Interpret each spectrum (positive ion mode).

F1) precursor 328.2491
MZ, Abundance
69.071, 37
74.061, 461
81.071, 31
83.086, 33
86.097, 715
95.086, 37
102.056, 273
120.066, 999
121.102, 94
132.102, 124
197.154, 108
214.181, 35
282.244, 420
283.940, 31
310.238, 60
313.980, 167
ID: Tentatively the lipid FA 14:1 amide of threonine (C18H33NO4, [M+H]+). (p = 0.51). Retention 15.2 min.
Annotated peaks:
  74.061: C3H8NO+
  86.097: C5H12N+
  102.056: C4H8NO2+
  120.066: C4H10NO3+
  121.102: C9H13+
  132.102: C6H14NO2+
  197.154: C12H21O2+
  282.244: C17H32NO2+ (loss of CH2O2)
  310.238: C18H32NO3+ (loss of H2O)

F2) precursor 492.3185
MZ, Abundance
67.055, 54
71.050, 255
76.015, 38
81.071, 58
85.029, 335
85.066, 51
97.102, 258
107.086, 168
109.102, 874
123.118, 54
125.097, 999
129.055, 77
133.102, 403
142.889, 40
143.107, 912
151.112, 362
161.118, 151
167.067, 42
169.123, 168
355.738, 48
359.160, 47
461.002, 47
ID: Best ion formula, uncertain: C24H46NO9+. (p = 0.61). Retention 15.3 min.
Annotated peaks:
  67.055: C5H7+
  71.050: C4H7O+
  81.071: C6H9+
  85.029: C4H5O2+
  85.066: C5H9O+
  97.102: C7H13+
  107.086: C8H11+
  109.102: C8H13+
  123.118: C9H15+
  125.097: C8H13O+
  129.055: C6H9O3+
  133.102: C10H13+
  143.107: C8H15O2+
  151.112: C10H15O+
  161.118: C8H17O3+
  169.123: C10H17O2+

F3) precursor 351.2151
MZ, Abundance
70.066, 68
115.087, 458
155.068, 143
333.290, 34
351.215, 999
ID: Tentative formulas, best first: C16H27N6O3+ 0.23. Fragments with one fitting formula: 115.087 C5H11N2O+. Retention 15.4 min.

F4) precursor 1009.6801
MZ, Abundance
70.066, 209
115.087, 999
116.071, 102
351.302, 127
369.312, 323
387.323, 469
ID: Fragments with one fitting formula: 116.071 C5H10NO2+, 115.087 C5H11N2O+. Retention 15.5 min.

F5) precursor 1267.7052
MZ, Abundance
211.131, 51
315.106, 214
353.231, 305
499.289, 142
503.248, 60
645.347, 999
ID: Composition C60H108NaO26+; not identified further. Another ion of the same compound would help confirm this. Much of the strong signal is not assigned to this ion. Retention 15.5 min.

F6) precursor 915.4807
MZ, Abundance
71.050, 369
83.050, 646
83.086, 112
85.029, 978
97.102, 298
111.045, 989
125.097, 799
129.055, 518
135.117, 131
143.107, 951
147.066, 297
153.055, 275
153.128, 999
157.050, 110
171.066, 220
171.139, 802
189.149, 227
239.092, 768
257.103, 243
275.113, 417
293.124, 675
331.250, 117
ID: Fragments with one fitting formula: 171.139 C10H19O2+, 171.066 C8H11O4+, 157.050 C7H9O4+, 153.128 C10H17O+, 153.055 C8H9O3+, 147.066 C6H11O4+, 143.107 C8H15O2+, 135.117 C10H15+, 129.055 C6H9O3+, 125.097 C8H13O+, 111.045 C6H7O2+, 97.102 C7H13+, 85.029 C4H5O2+, 83.086 C6H11+, 83.050 C5H7O+. Retention 15.5 min.

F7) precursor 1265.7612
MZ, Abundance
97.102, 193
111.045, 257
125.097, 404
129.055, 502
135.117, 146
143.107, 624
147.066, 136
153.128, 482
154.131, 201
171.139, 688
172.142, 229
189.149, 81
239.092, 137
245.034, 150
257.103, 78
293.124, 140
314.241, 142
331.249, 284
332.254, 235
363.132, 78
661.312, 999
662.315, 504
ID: Fragments with one fitting formula: 171.139 C10H19O2+, 153.128 C10H17O+, 147.066 C6H11O4+, 143.107 C8H15O2+, 135.117 C10H15+, 129.055 C6H9O3+, 125.097 C8H13O+, 111.045 C6H7O2+, 97.102 C7H13+. Retention 15.5 min.

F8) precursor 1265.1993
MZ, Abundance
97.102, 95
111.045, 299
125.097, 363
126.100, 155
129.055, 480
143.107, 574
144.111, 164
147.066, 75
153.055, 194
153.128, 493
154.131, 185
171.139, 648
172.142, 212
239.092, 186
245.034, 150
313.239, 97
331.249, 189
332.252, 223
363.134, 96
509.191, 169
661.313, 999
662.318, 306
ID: Fragments with one fitting formula: 171.139 C10H19O2+, 153.128 C10H17O+, 153.055 C8H9O3+, 147.066 C6H11O4+, 143.107 C8H15O2+, 129.055 C6H9O3+, 125.097 C8H13O+, 111.045 C6H7O2+, 97.102 C7H13+. Retention 15.5 min.

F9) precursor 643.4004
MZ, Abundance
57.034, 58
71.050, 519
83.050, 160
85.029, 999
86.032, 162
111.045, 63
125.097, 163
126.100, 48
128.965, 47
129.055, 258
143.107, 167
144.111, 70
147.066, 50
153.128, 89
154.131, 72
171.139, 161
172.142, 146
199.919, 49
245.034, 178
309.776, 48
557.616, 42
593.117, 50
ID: Tentative formulas, best first: C41H55O6+ 0.47. Fragments with one fitting formula: 171.139 C10H19O2+, 153.128 C10H17O+, 147.066 C6H11O4+, 143.107 C8H15O2+, 129.055 C6H9O3+, 125.097 C8H13O+, 111.045 C6H7O2+, 85.029 C4H5O2+, 83.050 C5H7O+, 71.050 C4H7O+. Retention 15.5 min.

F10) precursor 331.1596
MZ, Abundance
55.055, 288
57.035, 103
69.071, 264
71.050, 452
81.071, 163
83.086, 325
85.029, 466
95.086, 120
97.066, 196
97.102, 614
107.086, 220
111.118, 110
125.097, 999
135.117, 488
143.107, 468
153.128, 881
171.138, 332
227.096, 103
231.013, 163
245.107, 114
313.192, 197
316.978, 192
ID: Likely 1-cyclohexyl-4-(1-phenyltetrazol-5-yl)sulfanylbutan-1-one, O=C(CCCSc1nnnn1-c1ccccc1)C1CCCCC1 (C17H22N4OS, [M+H]+). (p = 0.71). Retention 15.5 min.
Annotated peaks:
  55.055: C4H7+
  57.035: C3H5O+
  69.071: C5H9+
  71.050: C4H7O+
  81.071: C6H9+
  83.086: C6H11+
  95.086: C7H11+
  97.066: C6H9O+
  97.102: C7H13+
  107.086: C8H11+
  111.118: C8H15+
  125.097: C8H13O+ (*CC(=O)C1CCCCC1)
  135.117: C10H15+
  153.128: C10H17O+ (*CCCC(=O)C1CCCCC1)
  227.096: C9H15N4OS+
Chance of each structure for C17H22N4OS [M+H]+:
  1-cyclohexyl-4-(1-phenyltetrazol-5-yl)sulfanylbutan-1-one, O=C(CCCSc1nnnn1-c1ccccc1)C1CCCCC1 (71%)
  something else (29%)

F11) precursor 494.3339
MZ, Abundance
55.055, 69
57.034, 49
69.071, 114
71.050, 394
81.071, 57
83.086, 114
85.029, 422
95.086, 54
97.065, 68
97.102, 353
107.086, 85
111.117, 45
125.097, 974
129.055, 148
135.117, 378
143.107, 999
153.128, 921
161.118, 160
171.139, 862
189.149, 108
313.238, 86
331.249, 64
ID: C24H48NO9+; most likely C24H44O9 as [M+NH4]+. No structure assigned. (p = 0.99). Retention 15.6 min.
Annotated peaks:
  55.055: C4H7+
  57.034: C3H5O+
  69.071: C5H9+
  71.050: C4H7O+
  81.071: C6H9+
  83.086: C6H11+
  85.029: C4H5O2+
  95.086: C7H11+
  97.065: C6H9O+
  97.102: C7H13+
  107.086: C8H11+
  111.117: C8H15+
  125.097: C8H13O+
  129.055: C6H9O3+
  135.117: C10H15+
  143.107: C8H15O2+
  153.128: C10H17O+
  161.118: C8H17O3+
  171.139: C10H19O2+
  189.149: C10H21O3+
  313.238: C18H33O4+
  331.249: C18H35O5+
Chance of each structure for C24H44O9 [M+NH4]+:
  CCCCCCCC(CC(=O)O)OC(=O)CC(CCCCC)OC1OC(C)C(O)C(O)C1O (20%)
  CCCCCCCC(CC(=O)OC(CCCCC)CC(=O)O)OC1OC(C)C(O)C(O)C1O (in silico) (4%)
  something else (76%)

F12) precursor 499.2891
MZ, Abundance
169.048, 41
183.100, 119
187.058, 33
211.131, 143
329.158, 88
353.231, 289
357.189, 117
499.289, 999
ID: [M+Na]+ of C24H44O9; a weak lead is CCCCCCCC(CC(=O)O)OC(=O)CC(CCCCC)OC1OC(C)C(O)C(O)C1O or something close to it. (p = 0.52). Retention 15.6 min.
Annotated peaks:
  169.048: C6H10NaO4+
  183.100: C8H16NaO3+
  187.058: C6H12NaO5+
  211.131: C10H20NaO3+
  329.158: C14H26NaO7+
  353.231: C18H34NaO5+
  357.189: C16H30NaO7+
  499.289: C24H44NaO9+ (precursor)
Chance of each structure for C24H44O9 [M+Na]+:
  CCCCCCCC(CC(=O)O)OC(=O)CC(CCCCC)OC1OC(C)C(O)C(O)C1O (14%)
  CCCCCCCC(CC(=O)OC(CCCCC)CC(=O)O)OC1OC(C)C(O)C(O)C1O (in silico) (5%)
  something else (81%)

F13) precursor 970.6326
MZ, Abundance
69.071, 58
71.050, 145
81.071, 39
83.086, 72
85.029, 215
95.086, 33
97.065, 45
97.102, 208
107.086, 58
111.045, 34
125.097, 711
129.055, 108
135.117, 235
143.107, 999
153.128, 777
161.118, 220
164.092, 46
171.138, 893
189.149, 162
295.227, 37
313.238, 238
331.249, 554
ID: [2M+NH4]+ of C24H44O9; a weak lead is CCCCCCCCCC(CC(=O)O)OC(=O)CC(CCC)OC1OC(C)C(O)C(O)C1O or something close to it. Another ion of the same compound would help confirm this. (p = 0.51). Retention 15.6 min.
Annotated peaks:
  69.071: C5H9+
  71.050: C4H7O+
  83.086: C6H11+
  85.029: C4H5O2+
  97.065: C6H9O+
  97.102: C7H13+
  107.086: C8H11+
  125.097: C8H13O+
  129.055: C6H9O3+
  135.117: C10H15+
  143.107: C8H15O2+
  153.128: C10H17O+
  161.118: C8H17O3+
  164.092: C6H14NO4+
  171.138: C10H19O2+
  189.149: C10H21O3+
  313.238: C18H33O4+
  331.249: C18H35O5+

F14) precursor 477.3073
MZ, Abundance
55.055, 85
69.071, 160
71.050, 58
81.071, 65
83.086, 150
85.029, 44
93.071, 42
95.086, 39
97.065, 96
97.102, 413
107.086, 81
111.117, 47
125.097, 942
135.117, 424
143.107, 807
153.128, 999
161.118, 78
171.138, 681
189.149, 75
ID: C24H45O9+; most likely C24H44O9 as [M+H]+. No structure assigned. (p = 0.99). Retention 15.6 min.
Annotated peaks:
  55.055: C4H7+
  69.071: C5H9+
  71.050: C4H7O+
  81.071: C6H9+
  83.086: C6H11+
  85.029: C4H5O2+
  93.071: C7H9+
  97.065: C6H9O+
  97.102: C7H13+
  107.086: C8H11+
  111.117: C8H15+
  125.097: C8H13O+
  135.117: C10H15+
  143.107: C8H15O2+
  153.128: C10H17O+
  161.118: C8H17O3+
  171.138: C10H19O2+
  189.149: C10H21O3+
Chance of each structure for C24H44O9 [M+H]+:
  CCCCCCCC(CC(=O)O)OC(=O)CC(CCCCC)OC1OC(C)C(O)C(O)C1O (18%)
  CCCCCCCC(CC(=O)OC(CCCCC)CC(=O)O)OC1OC(C)C(O)C(O)C1O (in silico) (7%)
  something else (75%)

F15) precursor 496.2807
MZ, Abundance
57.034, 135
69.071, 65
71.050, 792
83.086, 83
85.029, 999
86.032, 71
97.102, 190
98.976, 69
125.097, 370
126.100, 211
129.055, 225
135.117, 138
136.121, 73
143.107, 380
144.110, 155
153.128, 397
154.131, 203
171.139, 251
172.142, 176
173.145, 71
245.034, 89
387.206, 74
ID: Fragments with one fitting formula: 171.139 C10H19O2+, 153.128 C10H17O+, 143.107 C8H15O2+, 135.117 C10H15+, 129.055 C6H9O3+, 125.097 C8H13O+, 97.102 C7H13+, 85.029 C4H5O2+, 83.086 C6H11+. Retention 15.6 min.

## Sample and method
Organism or sample type: Pseudomonas putida
Instrument: Q Exactive
Preparation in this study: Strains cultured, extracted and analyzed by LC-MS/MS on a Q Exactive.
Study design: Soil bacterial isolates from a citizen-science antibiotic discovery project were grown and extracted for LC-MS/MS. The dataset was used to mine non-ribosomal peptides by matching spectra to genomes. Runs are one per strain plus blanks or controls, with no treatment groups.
Strain: NA-1
Project: Tiny Earth JGI strains Batch 1
MassIVE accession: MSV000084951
